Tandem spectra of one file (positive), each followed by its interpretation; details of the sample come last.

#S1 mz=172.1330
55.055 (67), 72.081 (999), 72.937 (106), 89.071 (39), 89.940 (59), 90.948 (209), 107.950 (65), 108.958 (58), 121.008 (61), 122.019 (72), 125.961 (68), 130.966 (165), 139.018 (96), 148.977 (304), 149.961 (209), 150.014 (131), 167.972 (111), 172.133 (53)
Best ion formula, uncertain: C9H18NO2+. Much of the strong signal is not assigned to this ion. Eluted at 2.2 min.

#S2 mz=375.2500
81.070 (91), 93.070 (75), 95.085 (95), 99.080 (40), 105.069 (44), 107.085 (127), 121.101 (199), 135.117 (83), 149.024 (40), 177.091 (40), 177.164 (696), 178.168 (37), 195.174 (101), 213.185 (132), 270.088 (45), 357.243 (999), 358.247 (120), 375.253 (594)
Small ions: 135.117 C10H15+, 121.101 C9H13+, 107.085 C8H11+, 95.085 C7H11+, 93.070 C7H9+, 81.070 C6H9+. Eluted at 2.1 min.

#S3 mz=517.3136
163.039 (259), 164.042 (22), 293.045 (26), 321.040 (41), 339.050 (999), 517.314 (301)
Ion formula C28H46NaO7+; adduct and structure open. This ion alone may not settle the call. Much of the strong signal is not assigned to this ion. Eluted at 2.1 min.

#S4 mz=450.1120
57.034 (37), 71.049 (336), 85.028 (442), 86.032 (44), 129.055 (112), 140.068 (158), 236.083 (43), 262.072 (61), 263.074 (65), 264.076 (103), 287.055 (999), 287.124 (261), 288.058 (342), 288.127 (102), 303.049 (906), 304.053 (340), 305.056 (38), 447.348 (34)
Small ions: 85.028 C4H5O2+, 71.049 C4H7O+. Eluted at 2.1 min.

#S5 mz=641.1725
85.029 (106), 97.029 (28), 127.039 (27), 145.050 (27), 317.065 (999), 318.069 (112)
Likely formula C28H32O17 ([M+H]+, ion C28H33O17+). Likely class: Flavonoids. Estimated probability 0.98. Eluted at 2.2 min.
Structure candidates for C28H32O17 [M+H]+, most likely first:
Isorhamnetin 3-gentiobioside, COc1cc(-c2oc3cc(O)cc(O)c3c(=O)c2OC2OC(COC3OC(CO)C(O)C(O)C3O)C(O)C(O)C2O)ccc1O: 0.30
Isorhamnetin 3-sophoroside, COc1cc(-c2oc3cc(O)cc(O)c3c(=O)c2OC2OC(CO)C(O)C(O)C2OC2OC(CO)C(O)C(O)C2O)ccc1O: 0.09
RH-Mpap, COc1cc(O)c2c(=O)c(OC3OC(CO)C(O)C(O)C3OC3OC(CO)C(O)C(O)C3O)c(-c3ccc(O)c(O)c3)oc2c1: 0.03
other: 0.58
Peak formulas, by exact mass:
m/z 85.029 C4H5O2+
m/z 317.065 C16H13O7+

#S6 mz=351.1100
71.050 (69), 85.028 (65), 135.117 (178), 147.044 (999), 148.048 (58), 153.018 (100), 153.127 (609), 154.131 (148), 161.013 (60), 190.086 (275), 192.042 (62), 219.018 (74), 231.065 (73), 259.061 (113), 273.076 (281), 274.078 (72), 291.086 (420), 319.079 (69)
Small ions: 135.117 C10H15+, 85.028 C4H5O2+, 71.050 C4H7O+. Eluted at 2.2 min.

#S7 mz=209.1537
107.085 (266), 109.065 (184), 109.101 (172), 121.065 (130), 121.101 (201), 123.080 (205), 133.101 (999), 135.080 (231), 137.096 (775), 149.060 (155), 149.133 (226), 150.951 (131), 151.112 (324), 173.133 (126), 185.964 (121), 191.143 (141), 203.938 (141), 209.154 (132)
Likely formula C13H20O2 ([M+H]+, ion C13H21O2+). Estimated probability 0.79. Eluted at 2.2 min.
Structure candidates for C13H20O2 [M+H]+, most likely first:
CC(=O)C=CC12OC1(C)CCCC2(C)C: 0.07
CC(=O)C=CC1C(C)=CC(O)CC1(C)C: 0.04
CC(=O)C=CC1C(C)=CCC(O)C1(C)C: 0.03
other: 0.86
Peak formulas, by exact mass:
m/z 107.085 C8H11+
m/z 109.065 C7H9O+
m/z 109.101 C8H13+
m/z 121.065 C8H9O+ (loss of C5H12O)
m/z 121.101 C9H13+ (loss of C4H8O2)
m/z 123.080 C8H11O+ (loss of C5H10O)
m/z 133.101 C10H13+ (loss of C3H8O2)
m/z 135.080 C9H11O+ (loss of C4H10O)
m/z 137.096 C9H13O+ (loss of C4H8O)
m/z 149.133 C11H17+ (loss of C2H4O2)
m/z 151.112 C10H15O+ (loss of C3H6O)
m/z 173.133 C13H17+ (loss of 2 H2O)
m/z 191.143 C13H19O+ (loss of H2O)
m/z 209.154 C13H21O2+ precursor

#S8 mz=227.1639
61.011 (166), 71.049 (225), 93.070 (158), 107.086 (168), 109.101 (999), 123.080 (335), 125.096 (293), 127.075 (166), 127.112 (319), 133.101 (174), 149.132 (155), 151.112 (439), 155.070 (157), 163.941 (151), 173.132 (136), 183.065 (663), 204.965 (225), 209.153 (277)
Likely formula C13H22O3 ([M+H]+, ion C13H23O3+). Estimated probability 0.88. Eluted at 2.1 min.
Peak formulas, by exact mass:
m/z 71.049 C4H7O+
m/z 93.070 C7H9+
m/z 107.086 C8H11+
m/z 109.101 C8H13+
m/z 123.080 C8H11O+
m/z 125.096 C8H13O+
m/z 127.075 C7H11O2+
m/z 127.112 C8H15O+
m/z 133.101 C10H13+ (loss of C3H10O3)
m/z 149.132 C11H17+ (loss of C2H6O3)
m/z 151.112 C10H15O+ (loss of C3H8O2)
m/z 155.070 C8H11O3+ (loss of C5H12)
m/z 173.132 C13H17+ (loss of 3 H2O)
m/z 209.153 C13H21O2+ (loss of H2O)

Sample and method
Mass spectrometer: Q-Exactive plus
Preparation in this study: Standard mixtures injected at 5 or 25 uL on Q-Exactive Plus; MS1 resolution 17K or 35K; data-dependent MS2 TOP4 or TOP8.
Run type: standard
Material: NIH standard mixture
Dose: concentration level 1
Method: MS1 resolution 17K, TOP8
Project: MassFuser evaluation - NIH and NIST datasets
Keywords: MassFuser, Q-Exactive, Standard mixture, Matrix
